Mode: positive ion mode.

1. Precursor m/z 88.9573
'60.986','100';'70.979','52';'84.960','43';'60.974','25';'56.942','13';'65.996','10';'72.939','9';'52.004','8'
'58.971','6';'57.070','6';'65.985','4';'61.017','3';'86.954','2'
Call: Likely inorganic or metal-containing ion. Observed at 0.2 min.

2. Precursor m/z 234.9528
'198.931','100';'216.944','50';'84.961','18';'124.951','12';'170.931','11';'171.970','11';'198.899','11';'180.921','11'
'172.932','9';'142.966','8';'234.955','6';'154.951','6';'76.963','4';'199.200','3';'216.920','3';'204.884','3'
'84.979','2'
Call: Likely inorganic or metal-containing ion. Observed at 0.8 min.

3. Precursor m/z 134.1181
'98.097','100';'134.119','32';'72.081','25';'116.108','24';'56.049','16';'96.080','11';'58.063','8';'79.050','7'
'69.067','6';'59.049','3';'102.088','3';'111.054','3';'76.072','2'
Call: Likely Diisopropanolamine, CC(O)CNCC(C)O (C6H15NO2, [M+H]+). Observed at 1.5 min.
Chance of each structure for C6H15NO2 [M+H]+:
Diisopropanolamine, CC(O)CNCC(C)O (0.86)
other (0.14)
Peaks:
56.049 = C3H6N+
72.081 = C4H10N+
98.097 = C6H12N+
116.108 = C6H14NO+
134.119 = C6H16NO2+ (precursor)

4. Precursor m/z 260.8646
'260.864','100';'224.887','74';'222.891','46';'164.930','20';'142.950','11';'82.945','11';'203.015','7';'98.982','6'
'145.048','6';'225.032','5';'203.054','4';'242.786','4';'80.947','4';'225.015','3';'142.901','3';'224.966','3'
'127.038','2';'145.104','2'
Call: Likely inorganic or metal-containing ion. Observed at 1.5 min.

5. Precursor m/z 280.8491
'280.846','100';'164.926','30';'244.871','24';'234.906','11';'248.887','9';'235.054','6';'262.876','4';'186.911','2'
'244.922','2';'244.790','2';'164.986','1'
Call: Likely inorganic or metal-containing ion. Observed at 1.7 min.

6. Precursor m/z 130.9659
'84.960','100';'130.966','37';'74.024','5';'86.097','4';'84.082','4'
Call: Neutral losses: CH2O2 to 84.960. Observed at 1.8 min.

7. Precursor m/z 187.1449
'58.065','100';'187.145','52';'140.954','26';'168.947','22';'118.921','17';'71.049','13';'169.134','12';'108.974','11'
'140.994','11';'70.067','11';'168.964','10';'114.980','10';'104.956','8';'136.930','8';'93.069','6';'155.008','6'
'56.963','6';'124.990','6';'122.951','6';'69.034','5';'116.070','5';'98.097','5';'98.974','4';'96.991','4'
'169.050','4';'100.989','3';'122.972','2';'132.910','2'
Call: Ion C9H19N2O2+, likely [M+H]+ of C9H18N2O2; structure open. Observed at 2.3 min.
Peaks:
58.065 = C3H8N+
69.034 = C4H5O+
70.067 = C4H8N+
71.049 = C4H7O+
93.069 = C7H9+
98.097 = C6H12N+
116.070 = C5H10NO2+
169.134 = C9H17N2O+
187.145 = C9H19N2O2+ (precursor)

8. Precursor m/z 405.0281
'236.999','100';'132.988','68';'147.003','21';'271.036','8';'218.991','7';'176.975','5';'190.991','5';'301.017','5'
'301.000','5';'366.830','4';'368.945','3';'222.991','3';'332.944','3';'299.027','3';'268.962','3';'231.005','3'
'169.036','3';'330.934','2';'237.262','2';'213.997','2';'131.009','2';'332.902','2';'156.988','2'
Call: Tentative formulas, best first: C10H17N2O11S2+ (90% of fragment height). Observed at 2.4 min.

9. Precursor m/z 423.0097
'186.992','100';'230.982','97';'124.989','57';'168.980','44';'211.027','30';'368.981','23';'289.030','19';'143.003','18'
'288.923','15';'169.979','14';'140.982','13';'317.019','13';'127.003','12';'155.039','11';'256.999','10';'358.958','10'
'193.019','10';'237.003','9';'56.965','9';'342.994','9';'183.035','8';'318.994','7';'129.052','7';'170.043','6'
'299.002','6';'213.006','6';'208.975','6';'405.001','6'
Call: Likely metal adduct ion. Observed at 2.4 min.

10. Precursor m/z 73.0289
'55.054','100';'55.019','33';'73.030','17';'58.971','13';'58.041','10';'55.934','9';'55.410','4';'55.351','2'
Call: Best ion formula, uncertain: C3H5O2+. May be an in-source fragment. Some main peaks are unassigned, so the spectrum may be mixed. Observed at 2.8 min.

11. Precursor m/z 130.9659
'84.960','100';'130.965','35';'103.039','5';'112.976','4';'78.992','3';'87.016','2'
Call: Neutral losses: CH2O2 to 84.960. Observed at 2.9 min.

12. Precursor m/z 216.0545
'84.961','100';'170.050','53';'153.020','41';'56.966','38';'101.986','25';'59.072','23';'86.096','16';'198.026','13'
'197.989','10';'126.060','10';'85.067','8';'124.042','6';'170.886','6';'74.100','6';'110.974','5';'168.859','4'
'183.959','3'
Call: Neutral losses: CH2O2 to 170.050. Observed at 3.0 min.

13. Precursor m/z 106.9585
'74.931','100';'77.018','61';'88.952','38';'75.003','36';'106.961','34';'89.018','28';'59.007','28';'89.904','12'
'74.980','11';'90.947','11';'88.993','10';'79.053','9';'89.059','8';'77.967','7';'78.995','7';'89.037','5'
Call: Neutral losses: CH4O to 74.931. Observed at 3.3 min.

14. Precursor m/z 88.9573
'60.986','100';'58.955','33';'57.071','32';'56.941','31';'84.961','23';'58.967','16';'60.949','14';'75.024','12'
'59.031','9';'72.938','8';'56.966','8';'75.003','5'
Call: Likely inorganic or metal-containing ion. Observed at 3.8 min.

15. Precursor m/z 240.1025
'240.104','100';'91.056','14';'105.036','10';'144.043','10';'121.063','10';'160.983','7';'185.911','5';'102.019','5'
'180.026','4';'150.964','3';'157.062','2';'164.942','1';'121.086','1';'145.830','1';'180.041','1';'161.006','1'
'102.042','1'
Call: Unassigned. Observed at 4.0 min.

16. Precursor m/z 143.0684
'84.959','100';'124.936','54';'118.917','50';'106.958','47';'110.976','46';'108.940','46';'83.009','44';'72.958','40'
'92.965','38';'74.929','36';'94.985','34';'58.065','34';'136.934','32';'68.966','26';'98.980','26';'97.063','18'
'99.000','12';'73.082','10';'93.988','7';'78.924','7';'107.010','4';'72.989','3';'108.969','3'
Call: Neutral losses: CH2O2 to 97.063. Observed at 4.0 min.

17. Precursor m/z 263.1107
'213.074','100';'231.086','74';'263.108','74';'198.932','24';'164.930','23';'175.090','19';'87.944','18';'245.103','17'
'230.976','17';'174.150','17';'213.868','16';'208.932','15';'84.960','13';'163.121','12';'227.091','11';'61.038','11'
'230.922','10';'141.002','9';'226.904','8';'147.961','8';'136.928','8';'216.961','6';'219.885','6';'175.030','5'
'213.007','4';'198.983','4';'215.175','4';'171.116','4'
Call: Neutral losses: CH4O to 231.086, 2 H2O to 227.091. Observed at 4.2 min.

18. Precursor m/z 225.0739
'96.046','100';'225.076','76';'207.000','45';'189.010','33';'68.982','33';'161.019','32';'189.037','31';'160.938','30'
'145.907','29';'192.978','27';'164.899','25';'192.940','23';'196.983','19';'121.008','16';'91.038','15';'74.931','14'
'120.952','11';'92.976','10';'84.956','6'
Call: Unassigned. Observed at 4.3 min.

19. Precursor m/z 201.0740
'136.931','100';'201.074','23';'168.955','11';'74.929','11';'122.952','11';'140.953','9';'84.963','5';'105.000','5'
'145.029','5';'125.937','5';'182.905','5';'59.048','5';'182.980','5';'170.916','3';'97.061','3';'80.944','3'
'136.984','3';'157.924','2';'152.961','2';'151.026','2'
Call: Likely inorganic or metal-containing ion. Observed at 4.5 min.

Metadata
Sample origin: Mus musculus
Instrument: 6545 Q-TOF LC/MS
Preparation in this study: BALF extracted with chloroform-methanol-water (1:3:1); LC-MS/MS on Agilent 6545 Q-TOF, Poroshell 120 SB-C18 column (2.1x100 mm, 2.7 um), positive mode.
This injection: latitude and longitude as deposited: 40.00 N, 83.02 W; treatment: LPS ARDS plus IL10 engineered EVs; extract: chloroform-methanol-water (1:3:1); health: ARDS model; material: bronchoalveolar lavage fluid
Title: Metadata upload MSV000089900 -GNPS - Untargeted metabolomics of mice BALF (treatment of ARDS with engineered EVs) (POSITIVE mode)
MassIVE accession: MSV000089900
